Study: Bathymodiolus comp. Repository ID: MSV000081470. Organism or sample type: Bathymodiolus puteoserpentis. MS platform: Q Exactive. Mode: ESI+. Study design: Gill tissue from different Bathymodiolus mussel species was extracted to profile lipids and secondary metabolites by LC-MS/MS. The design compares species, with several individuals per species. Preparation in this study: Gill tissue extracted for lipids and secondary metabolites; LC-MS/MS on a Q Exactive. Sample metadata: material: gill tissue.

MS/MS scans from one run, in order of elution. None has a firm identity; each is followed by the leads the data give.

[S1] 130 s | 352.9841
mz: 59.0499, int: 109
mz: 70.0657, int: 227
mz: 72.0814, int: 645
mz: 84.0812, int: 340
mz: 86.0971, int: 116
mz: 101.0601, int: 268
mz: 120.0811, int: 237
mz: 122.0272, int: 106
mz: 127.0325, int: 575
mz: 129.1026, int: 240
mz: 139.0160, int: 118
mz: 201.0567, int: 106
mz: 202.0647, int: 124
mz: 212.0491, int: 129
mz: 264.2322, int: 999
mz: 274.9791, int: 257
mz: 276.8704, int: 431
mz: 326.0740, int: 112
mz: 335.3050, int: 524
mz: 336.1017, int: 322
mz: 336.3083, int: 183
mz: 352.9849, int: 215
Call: Low-mass fragments fit 129.1026 C6H13N2O+, 120.0811 C8H10N+, 101.0601 C5H9O2+, 86.0971 C5H12N+, 84.0812 C5H10N+, 72.0814 C4H10N+, 70.0657 C4H8N+, 59.0499 C3H7O+. Often a marker: 120.0811 (phenylalanine immonium), 84.0812 (lysine or pipecolate immonium), 70.0657 (proline immonium); isomers are possible. No formula scored well. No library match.

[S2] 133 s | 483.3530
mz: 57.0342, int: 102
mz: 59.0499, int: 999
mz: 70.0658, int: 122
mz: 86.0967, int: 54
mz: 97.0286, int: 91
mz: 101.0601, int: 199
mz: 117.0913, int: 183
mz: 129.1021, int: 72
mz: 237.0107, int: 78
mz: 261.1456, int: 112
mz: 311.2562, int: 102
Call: Low-mass fragments fit 117.0913 C6H13O2+, 101.0601 C5H9O2+, 97.0286 C5H5O2+, 86.0967 C5H12N+, 70.0658 C4H8N+. No formula scored well. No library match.

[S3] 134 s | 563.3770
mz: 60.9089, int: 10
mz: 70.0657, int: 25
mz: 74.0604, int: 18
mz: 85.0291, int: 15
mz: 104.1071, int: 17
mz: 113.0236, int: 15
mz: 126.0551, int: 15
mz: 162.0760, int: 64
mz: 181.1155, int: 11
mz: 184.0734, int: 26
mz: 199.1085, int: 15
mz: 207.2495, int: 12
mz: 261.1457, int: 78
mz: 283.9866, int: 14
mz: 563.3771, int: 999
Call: Low-mass fragments fit 126.0551 C6H8NO2+, 113.0236 C5H5O3+, 104.1071 C5H14NO+, 85.0291 C4H5O2+, 74.0604 C3H8NO+, 70.0657 C4H8N+. Often a marker: 104.1071 (choline), 70.0657 (proline immonium); isomers are possible. No formula scored well. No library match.

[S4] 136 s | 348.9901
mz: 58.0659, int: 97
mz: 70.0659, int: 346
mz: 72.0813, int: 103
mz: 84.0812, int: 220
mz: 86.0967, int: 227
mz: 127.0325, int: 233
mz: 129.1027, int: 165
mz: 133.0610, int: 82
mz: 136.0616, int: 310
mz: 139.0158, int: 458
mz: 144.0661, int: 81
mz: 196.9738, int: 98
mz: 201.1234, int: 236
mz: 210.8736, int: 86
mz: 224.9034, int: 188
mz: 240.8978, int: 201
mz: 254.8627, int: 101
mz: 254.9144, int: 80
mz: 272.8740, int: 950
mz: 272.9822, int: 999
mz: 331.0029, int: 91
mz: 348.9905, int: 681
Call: Low-mass fragments fit 144.0661 C6H10NO3+, 129.1027 C6H13N2O+, 86.0967 C5H12N+, 84.0812 C5H10N+, 72.0813 C4H10N+, 70.0659 C4H8N+. Often a marker: 86.0967 (leucine or isoleucine immonium), 84.0812 (lysine or pipecolate immonium), 70.0659 (proline immonium); isomers are possible. No formula scored well. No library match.

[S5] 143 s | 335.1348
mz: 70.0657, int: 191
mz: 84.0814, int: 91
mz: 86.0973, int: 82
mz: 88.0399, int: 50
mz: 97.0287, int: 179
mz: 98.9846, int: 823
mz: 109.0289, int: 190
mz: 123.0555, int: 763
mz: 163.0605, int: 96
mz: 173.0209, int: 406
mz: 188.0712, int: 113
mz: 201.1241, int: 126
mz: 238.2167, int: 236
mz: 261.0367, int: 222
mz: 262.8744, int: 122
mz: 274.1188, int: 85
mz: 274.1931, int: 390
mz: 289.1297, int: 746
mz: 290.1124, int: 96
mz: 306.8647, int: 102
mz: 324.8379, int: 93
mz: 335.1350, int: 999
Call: Precursor loses CH2O2 to 289.1297. Low-mass fragments fit 163.0605 C6H11O5+, 123.0555 C6H7N2O+, 109.0289 C6H5O2+, 97.0287 C5H5O2+, 88.0399 C3H6NO2+, 84.0814 C5H10N+, 70.0657 C4H8N+. Often a marker: 70.0657 (proline immonium); isomers are possible. No formula scored well. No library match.

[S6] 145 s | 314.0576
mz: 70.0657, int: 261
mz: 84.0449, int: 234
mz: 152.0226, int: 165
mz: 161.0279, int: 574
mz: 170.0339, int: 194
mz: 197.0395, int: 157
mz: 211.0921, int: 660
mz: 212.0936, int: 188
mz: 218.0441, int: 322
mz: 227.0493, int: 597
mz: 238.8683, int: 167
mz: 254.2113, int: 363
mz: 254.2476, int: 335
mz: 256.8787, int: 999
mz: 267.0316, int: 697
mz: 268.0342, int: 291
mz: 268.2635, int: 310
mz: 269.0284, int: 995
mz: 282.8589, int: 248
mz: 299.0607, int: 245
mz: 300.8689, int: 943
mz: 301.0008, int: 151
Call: Low-mass fragments fit 84.0449 C4H6NO+, 70.0657 C4H8N+. Often a marker: 84.0449 (glutamate or glutamine fragment), 70.0657 (proline immonium); isomers are possible. No formula scored well. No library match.

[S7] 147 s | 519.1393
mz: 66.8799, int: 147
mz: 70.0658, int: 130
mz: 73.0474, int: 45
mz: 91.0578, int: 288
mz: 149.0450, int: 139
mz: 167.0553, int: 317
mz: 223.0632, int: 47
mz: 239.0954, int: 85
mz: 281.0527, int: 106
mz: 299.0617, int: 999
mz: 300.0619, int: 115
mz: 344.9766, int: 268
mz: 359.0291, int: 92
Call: Low-mass fragments fit 149.0450 C5H9O5+, 70.0658 C4H8N+. No formula scored well. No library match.

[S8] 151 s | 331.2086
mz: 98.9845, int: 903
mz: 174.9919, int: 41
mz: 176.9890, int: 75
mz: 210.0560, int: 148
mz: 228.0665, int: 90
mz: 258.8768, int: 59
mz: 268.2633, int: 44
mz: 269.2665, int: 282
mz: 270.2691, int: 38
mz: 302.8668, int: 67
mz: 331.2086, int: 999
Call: Ion C15H32NaO6+, likely [M+Na]+ of C15H32O6; structure open. This ion alone may not settle the call. Estimated probability 0.81.

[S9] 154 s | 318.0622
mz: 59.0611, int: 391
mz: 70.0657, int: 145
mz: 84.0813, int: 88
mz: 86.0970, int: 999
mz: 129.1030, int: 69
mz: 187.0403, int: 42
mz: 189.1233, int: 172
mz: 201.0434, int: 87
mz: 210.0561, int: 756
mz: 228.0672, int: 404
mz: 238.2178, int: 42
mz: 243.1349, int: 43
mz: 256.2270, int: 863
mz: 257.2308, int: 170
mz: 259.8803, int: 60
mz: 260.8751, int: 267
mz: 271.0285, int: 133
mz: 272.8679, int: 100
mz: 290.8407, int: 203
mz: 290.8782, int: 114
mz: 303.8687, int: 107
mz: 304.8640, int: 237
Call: Low-mass fragments fit 86.0970 C5H12N+, 84.0813 C5H10N+, 70.0657 C4H8N+. Often a marker: 86.0970 (leucine or isoleucine immonium); isomers are possible. No formula scored well. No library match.

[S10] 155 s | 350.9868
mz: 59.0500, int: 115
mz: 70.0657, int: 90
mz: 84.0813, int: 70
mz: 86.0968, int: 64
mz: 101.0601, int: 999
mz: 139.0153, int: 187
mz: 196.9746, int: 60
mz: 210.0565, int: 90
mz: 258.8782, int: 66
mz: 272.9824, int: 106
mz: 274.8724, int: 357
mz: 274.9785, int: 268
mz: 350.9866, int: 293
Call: Low-mass fragments fit 101.0601 C5H9O2+, 86.0968 C5H12N+, 84.0813 C5H10N+, 70.0657 C4H8N+. No formula scored well. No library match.

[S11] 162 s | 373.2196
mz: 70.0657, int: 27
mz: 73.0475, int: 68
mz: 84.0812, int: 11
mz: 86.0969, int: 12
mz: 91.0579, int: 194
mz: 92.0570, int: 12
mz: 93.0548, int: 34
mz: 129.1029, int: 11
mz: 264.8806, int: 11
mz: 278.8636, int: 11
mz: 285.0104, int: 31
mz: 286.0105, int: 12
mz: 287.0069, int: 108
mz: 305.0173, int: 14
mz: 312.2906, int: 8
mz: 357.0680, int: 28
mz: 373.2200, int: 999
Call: Low-mass fragments fit 129.1029 C6H13N2O+, 93.0548 C3H9O3+, 86.0969 C5H12N+, 84.0812 C5H10N+, 70.0657 C4H8N+. No formula scored well. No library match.

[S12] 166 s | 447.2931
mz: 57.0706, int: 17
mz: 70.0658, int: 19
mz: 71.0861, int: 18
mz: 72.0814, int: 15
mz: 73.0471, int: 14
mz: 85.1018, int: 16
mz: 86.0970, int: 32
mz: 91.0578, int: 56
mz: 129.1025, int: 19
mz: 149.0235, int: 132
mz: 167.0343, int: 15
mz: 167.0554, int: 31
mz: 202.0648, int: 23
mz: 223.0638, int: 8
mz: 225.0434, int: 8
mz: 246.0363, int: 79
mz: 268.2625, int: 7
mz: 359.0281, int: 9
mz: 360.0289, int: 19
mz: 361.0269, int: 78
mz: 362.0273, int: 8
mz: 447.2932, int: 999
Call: Low-mass fragments fit 129.1025 C6H13N2O+, 86.0970 C5H12N+, 85.1018 C6H13+, 72.0814 C4H10N+, 71.0861 C5H11+, 70.0658 C4H8N+, 57.0706 C4H9+. Often a marker: 86.0970 (leucine or isoleucine immonium); isomers are possible. No formula scored well. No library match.

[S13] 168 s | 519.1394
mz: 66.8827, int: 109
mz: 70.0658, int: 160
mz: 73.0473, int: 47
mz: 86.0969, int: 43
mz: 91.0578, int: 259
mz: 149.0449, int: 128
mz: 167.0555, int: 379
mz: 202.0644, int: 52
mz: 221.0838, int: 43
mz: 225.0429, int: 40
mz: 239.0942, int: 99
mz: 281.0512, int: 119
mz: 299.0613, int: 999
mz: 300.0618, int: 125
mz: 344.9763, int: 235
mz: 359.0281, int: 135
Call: Low-mass fragments fit 149.0449 C5H9O5+, 70.0658 C4H8N+. Often a marker: 70.0658 (proline immonium); isomers are possible. No formula scored well. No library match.

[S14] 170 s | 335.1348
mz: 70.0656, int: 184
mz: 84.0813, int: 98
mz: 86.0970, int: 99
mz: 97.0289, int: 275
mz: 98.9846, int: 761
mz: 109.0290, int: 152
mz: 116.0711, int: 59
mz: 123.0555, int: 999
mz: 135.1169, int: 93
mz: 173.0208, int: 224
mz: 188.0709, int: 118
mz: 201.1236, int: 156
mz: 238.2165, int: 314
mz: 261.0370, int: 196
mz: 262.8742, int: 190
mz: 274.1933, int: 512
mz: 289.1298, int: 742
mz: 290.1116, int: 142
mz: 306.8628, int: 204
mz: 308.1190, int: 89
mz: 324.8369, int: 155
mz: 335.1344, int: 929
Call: Precursor loses CH2O2 to 289.1298. Low-mass fragments fit 135.1169 C10H15+, 123.0555 C6H7N2O+, 116.0711 C5H10NO2+, 109.0290 C6H5O2+, 97.0289 C5H5O2+, 86.0970 C5H12N+, 84.0813 C5H10N+, 70.0656 C4H8N+. Often a marker: 70.0656 (proline immonium); isomers are possible. No formula scored well. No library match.

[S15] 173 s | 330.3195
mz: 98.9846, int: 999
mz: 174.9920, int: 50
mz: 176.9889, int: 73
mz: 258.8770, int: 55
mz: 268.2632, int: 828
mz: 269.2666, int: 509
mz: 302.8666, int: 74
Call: Ion formula probably C19H41N2O2+. The selected precursor is its M+1 isotope peak.

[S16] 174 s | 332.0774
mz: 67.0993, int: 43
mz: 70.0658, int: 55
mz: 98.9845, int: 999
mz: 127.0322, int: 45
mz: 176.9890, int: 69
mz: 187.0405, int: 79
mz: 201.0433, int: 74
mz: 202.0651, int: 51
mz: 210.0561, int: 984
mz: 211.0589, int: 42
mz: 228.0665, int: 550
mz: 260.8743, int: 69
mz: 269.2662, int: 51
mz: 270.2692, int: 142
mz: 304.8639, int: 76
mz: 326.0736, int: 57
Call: Low-mass fragments fit 70.0658 C4H8N+. Candidate ion formulas, none certain: C11H19NNaO7S+, score 0.29. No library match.

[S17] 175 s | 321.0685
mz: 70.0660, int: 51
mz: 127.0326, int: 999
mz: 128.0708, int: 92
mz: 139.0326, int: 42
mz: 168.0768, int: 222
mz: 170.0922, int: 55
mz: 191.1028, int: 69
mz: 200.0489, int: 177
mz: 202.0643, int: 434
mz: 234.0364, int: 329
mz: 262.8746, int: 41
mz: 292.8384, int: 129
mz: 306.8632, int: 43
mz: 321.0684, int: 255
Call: Ion C10H17N4O4S2+, likely [M+H]+ of C10H16N4O4S2; structure open. Estimated probability 0.90.
Peak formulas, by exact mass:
70.0660 C4H8N+
127.0326 C5H7N2S+
128.0708 C6H10NO2+
139.0326 C6H7N2S+
168.0768 C7H10N3O2+
170.0922 C7H12N3O2+
191.1028 C7H15N2O4+
200.0489 C7H10N3O2S+
202.0643 C7H12N3O2S+
234.0364 C7H12N3O2S2+ loss of C3H5NO2
321.0684 precursor
Candidates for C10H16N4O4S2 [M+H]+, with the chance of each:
Cn1cnc(SSCC(N)C(=O)O)c1CC(N)C(=O)O (in silico): 21%
not listed: 79%

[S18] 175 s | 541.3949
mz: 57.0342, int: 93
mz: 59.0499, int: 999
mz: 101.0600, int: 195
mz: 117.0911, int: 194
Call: [M+H]+ of C27H56O10, probably PPG (9), CC(O)COC(C)COC(C)COC(C)COC(C)COC(C)COC(C)COC(C)COC(C)CO. Estimated probability 0.70.
Peak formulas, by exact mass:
57.0342 C3H5O+
59.0499 C3H7O+
101.0600 C5H9O2+
117.0911 C6H13O2+
Candidates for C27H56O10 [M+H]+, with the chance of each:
PPG (9), CC(O)COC(C)COC(C)COC(C)COC(C)COC(C)COC(C)COC(C)COC(C)CO: 70%
not listed: 30%

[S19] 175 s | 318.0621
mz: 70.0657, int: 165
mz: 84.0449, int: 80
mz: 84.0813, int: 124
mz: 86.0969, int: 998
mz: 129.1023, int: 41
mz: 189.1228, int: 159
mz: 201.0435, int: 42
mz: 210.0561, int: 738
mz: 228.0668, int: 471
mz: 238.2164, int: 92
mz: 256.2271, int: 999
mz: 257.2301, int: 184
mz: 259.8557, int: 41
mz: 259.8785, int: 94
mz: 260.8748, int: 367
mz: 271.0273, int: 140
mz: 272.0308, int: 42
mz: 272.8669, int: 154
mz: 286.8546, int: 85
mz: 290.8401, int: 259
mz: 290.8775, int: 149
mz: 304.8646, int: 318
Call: Low-mass fragments fit 86.0969 C5H12N+, 84.0813 C5H10N+, 84.0449 C4H6NO+, 70.0657 C4H8N+. Often a marker: 86.0969 (leucine or isoleucine immonium), 70.0657 (proline immonium); isomers are possible. No formula scored well. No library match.

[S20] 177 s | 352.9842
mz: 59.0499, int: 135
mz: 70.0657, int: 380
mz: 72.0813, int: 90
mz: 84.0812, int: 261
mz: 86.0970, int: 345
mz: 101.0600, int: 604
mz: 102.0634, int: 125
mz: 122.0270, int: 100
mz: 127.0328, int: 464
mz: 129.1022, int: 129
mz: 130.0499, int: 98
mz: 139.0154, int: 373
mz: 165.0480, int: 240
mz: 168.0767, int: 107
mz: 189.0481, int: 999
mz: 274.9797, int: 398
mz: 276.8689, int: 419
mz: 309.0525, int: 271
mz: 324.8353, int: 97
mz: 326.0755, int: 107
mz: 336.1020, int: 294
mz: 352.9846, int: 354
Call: Low-mass fragments fit 130.0499 C5H8NO3+, 129.1022 C6H13N2O+, 101.0600 C5H9O2+, 86.0970 C5H12N+, 84.0812 C5H10N+, 72.0813 C4H10N+, 70.0657 C4H8N+. Often a marker: 86.0970 (leucine or isoleucine immonium), 84.0812 (lysine or pipecolate immonium), 70.0657 (proline immonium); isomers are possible. No formula scored well. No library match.

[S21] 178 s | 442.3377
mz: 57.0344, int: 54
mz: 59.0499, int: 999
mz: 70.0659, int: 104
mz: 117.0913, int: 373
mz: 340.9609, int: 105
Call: [M+NH4]+ of C21H44O8, probably PPG (7), CC(O)COC(C)COC(C)COC(C)COC(C)COC(C)COC(C)CO. Estimated probability 0.74.
Peak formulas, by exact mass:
57.0344 C3H5O+
59.0499 C3H7O+
117.0913 C6H13O2+
Candidates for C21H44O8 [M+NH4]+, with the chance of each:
PPG (7), CC(O)COC(C)COC(C)COC(C)COC(C)COC(C)COC(C)CO: 74%
not listed: 26%

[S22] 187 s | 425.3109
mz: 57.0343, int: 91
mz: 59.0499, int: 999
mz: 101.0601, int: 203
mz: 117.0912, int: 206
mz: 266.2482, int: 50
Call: [M+H]+ of C21H44O8, probably PPG (7), CC(O)COC(C)COC(C)COC(C)COC(C)COC(C)COC(C)CO. Class: Organooxygen compounds. Estimated probability 0.72.
Peak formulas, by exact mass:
57.0343 C3H5O+
59.0499 C3H7O+
101.0601 C5H9O2+
117.0912 C6H13O2+
Candidates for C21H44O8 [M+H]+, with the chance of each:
PPG (7), CC(O)COC(C)COC(C)COC(C)COC(C)COC(C)COC(C)CO: 72%
not listed: 28%
